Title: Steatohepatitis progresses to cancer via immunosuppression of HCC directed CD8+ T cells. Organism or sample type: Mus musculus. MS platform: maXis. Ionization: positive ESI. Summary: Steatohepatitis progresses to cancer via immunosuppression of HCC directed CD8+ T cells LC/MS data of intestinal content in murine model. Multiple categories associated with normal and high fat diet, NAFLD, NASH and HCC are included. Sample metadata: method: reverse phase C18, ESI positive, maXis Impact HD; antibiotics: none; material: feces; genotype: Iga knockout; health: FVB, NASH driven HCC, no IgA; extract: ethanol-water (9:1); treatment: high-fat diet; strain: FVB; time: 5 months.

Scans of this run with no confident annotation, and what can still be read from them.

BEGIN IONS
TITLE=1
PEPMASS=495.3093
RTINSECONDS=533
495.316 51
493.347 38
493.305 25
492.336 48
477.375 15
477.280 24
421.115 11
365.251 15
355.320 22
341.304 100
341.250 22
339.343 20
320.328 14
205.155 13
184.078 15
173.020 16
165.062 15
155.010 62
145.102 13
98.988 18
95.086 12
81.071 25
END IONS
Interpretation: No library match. No confident formula. By mass alone: 95.086 C7H11+, 81.071 C6H9+.

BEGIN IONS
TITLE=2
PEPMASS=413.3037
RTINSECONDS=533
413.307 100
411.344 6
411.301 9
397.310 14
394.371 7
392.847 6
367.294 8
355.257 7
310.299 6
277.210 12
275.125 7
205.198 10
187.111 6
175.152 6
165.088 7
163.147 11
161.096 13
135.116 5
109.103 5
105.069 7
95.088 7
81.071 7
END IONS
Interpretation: The ion is C27H41O3+. A better scan would help confirm this.

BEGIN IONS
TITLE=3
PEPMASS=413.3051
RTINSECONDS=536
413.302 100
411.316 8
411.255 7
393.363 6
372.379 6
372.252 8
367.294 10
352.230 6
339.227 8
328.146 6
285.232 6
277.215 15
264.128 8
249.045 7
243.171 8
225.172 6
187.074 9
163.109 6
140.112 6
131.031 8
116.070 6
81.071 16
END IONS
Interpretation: Tentative composition C27H41O3+. A better scan would help confirm this.

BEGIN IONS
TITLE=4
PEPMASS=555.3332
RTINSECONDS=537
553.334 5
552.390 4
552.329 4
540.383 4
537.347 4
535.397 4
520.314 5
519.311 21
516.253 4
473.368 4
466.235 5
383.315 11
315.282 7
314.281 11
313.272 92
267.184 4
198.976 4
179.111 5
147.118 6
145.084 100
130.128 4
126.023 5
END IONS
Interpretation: Tentative composition C26H51O12+. Estimated probability 0.51.
Assigned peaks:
145.084: C7H13O3+
313.272: C19H37O3+
383.315: C23H43O4+
519.311: C26H47O10+

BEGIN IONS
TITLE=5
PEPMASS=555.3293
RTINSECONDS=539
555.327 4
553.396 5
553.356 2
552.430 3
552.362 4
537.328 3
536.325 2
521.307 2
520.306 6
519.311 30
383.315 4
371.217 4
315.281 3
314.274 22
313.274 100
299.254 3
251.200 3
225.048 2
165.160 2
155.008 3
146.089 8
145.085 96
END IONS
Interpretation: Ion C26H52O10P+, likely [M+H]+ of C26H51O10P; structure open. Class: Glycerophospholipids. Estimated probability 0.76.
Assigned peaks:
145.085: C7H13O3+
313.274: C19H37O3+
383.315: C23H43O4+
555.327: C26H52O10P+ (precursor)

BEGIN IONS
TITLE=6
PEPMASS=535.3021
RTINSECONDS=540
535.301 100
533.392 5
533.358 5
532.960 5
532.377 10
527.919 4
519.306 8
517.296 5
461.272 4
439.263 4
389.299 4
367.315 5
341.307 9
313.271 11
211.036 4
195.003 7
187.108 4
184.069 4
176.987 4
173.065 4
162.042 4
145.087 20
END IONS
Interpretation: Tentative composition C24H49NaO9P+. A better scan would help confirm this.

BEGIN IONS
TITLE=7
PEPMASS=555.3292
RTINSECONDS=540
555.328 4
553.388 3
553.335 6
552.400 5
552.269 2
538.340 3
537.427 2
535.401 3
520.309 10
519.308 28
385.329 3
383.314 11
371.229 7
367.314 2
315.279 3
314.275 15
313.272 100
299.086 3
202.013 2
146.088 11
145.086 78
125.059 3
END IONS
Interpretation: Ion C26H52O10P+, likely [M+H]+ of C26H51O10P; structure open. Class: Glycerophospholipids. Estimated probability 0.75.
Assigned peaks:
145.086: C7H13O3+
313.272: C19H37O3+
383.314: C23H43O4+
519.308: C26H48O8P+
555.328: C26H52O10P+ (precursor)

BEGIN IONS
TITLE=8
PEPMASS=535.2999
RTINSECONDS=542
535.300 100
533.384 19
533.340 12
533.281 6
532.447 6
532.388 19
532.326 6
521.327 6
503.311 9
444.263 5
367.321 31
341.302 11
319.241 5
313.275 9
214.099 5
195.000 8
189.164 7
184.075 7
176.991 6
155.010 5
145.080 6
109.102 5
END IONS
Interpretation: Tentative composition C24H49NaO9P+. A better scan would help confirm this.

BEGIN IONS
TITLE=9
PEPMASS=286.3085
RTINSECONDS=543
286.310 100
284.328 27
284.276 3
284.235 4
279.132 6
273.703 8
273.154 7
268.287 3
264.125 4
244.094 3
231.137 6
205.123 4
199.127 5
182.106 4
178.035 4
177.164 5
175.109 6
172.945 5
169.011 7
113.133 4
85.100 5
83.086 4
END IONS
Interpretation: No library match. No confident formula. By mass alone: 113.133 C8H17+, 85.100 C6H13+, 83.086 C6H11+.

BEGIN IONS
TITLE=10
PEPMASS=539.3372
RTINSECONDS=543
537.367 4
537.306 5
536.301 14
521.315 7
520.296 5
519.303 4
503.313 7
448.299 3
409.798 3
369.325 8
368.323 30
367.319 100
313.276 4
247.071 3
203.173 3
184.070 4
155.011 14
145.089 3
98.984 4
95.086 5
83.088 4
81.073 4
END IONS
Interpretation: A weak lead: LPG 20:1, C26H51O9P, [M+H]+. A better scan would help confirm this. Estimated probability 0.55.
Assigned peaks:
95.086: C7H11+
98.984: H4O4P+
313.276: C19H37O3+
367.319: C23H43O3+
503.313: C26H48O7P+

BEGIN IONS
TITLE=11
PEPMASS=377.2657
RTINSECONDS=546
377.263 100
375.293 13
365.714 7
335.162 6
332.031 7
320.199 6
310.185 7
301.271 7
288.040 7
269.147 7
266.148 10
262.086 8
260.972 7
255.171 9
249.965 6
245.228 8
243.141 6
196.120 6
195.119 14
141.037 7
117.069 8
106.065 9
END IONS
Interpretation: Tentative composition C21H38NaO4+. A better scan would help confirm this.

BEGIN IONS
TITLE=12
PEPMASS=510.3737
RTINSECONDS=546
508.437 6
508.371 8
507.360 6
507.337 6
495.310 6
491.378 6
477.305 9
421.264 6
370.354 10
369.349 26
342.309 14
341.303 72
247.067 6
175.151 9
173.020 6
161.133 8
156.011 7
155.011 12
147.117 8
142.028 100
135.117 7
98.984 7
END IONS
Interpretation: Tentatively CC(C)CCCC(C)C1CCC2C3CC=C4CC(OP(=O)(O)OCCN)CCC4(C)C3CCC12C or a related isomer (C29H52NO4P, [M+H]+). A better scan would help confirm this. Estimated probability 0.61.
Ranked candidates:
CC(C)CCCC(C)C1CCC2C3CC=C4CC(OP(=O)(O)OCCN)CCC4(C)C3CCC12C as [M+H]+: 15%
CC(C)CCCC(C)C1CCC2C3CC=C4CC(OP5(=O)OCCO5)CCC4(C)C3CCC12C as [M+NH4]+: 3%
not listed: 82%
Assigned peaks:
98.984: H4O4P+
135.117: C10H15+
147.117: C11H15+
161.133: C12H17+
369.349: C27H45+

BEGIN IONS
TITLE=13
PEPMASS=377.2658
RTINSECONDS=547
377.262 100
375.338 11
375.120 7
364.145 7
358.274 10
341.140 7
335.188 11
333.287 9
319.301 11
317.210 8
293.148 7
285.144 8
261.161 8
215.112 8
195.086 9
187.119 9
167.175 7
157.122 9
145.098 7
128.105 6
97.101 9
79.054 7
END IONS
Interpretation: Tentative composition C21H38NaO4+. A better scan would help confirm this.

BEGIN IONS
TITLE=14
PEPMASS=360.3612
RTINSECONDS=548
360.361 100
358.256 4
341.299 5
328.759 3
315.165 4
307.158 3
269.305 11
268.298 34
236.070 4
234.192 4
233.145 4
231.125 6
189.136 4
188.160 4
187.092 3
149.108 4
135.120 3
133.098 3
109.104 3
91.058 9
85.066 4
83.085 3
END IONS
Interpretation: Tentatively Cetalkonium, CCCCCCCCCCCCCCCC[N+](C)(C)Cc1ccccc1 or a related isomer (C25H46N, [M]+).

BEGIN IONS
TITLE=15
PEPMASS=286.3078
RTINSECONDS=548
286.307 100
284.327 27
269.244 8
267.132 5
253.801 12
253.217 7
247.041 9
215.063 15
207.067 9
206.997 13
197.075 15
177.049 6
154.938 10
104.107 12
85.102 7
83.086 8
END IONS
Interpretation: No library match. No confident formula. By mass alone: 104.107 C5H14NO+, 85.102 C6H13+, 83.086 C6H11+. Commonly read as 104.107 (choline), though other structures fit.

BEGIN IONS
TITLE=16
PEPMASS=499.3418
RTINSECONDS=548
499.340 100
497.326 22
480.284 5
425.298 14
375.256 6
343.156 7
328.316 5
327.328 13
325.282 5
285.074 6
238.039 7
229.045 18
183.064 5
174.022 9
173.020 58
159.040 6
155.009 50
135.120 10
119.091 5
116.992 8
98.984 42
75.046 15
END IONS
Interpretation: A weak lead: LPG O-18:0, C24H51O8P, [M+H]+. Estimated probability 0.56.
Assigned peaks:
98.984: H4O4P+
155.009: C3H8O5P+
159.040: C3H12O5P+
173.020: C3H10O6P+
183.064: C9H11O4+
229.045: C6H14O7P+
327.328: C21H43O2+
425.298: C21H46O6P+
499.340: C24H52O8P+ (precursor)

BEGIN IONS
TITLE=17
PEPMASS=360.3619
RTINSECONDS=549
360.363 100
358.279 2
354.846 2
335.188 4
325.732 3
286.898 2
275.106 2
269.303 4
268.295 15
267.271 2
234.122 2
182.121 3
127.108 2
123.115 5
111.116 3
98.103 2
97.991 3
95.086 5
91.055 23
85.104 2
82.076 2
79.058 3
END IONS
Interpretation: Tentatively Cetalkonium, CCCCCCCCCCCCCCCC[N+](C)(C)Cc1ccccc1 or a related isomer (C25H46N, [M]+).

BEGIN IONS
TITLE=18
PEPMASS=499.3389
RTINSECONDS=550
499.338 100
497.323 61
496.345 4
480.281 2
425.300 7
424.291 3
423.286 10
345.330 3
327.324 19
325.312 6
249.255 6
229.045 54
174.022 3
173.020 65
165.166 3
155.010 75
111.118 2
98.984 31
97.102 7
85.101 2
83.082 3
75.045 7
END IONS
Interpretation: A weak lead: LPG O-18:0, C24H51O8P, [M+H]+. Estimated probability 0.60.
Assigned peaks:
75.045: C3H7O2+
97.102: C7H13+
98.984: H4O4P+
155.010: C3H8O5P+
173.020: C3H10O6P+
229.045: C6H14O7P+
249.255: C18H33+
325.312: C21H41O2+
327.324: C21H43O2+
423.286: C21H44O6P+
425.300: C21H46O6P+
499.338: C24H52O8P+ (precursor)

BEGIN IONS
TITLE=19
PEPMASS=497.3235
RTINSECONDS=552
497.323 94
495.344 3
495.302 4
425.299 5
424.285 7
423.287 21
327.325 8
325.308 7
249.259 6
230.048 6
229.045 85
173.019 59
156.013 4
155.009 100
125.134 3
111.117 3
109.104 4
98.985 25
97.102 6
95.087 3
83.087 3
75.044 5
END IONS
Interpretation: Likely the lipid LPG O-18:1 (C24H49O8P, [M+H]+). Estimated probability 0.89.
Assigned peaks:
75.044: C3H7O2+
97.102: C7H13+
98.985: H4O4P+
155.009: C3H8O5P+
173.019: C3H10O6P+
229.045: C6H14O7P+
249.259: C18H33+
325.308: C21H41O2+
327.325: C21H43O2+
423.287: C21H44O6P+
425.299: C21H46O6P+
497.323: C24H50O8P+ (precursor)

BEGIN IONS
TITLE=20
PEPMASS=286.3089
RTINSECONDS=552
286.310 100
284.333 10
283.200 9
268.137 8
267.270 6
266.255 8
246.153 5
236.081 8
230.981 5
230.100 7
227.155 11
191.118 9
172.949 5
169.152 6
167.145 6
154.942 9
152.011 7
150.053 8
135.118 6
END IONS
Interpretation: Tentative composition C18H40NO+. A better scan would help confirm this.

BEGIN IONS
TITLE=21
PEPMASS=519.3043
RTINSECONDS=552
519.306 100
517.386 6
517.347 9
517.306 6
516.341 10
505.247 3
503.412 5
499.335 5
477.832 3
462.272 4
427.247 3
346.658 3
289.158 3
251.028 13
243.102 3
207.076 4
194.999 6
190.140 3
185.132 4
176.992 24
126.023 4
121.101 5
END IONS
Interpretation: The ion is C24H49NaO8P+. This ion alone may not settle the call.

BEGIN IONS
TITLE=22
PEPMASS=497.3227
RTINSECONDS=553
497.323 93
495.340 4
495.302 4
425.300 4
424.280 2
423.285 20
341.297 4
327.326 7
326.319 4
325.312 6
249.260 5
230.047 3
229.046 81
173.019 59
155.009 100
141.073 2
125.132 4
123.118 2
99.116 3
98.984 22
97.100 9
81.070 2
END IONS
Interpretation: Likely the lipid LPG O-18:1 (C24H49O8P, [M+H]+). Estimated probability 0.89.
Assigned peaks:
97.100: C7H13+
98.984: H4O4P+
155.009: C3H8O5P+
173.019: C3H10O6P+
325.312: C21H41O2+
327.326: C21H43O2+
423.285: C21H44O6P+
497.323: C24H50O8P+ (precursor)
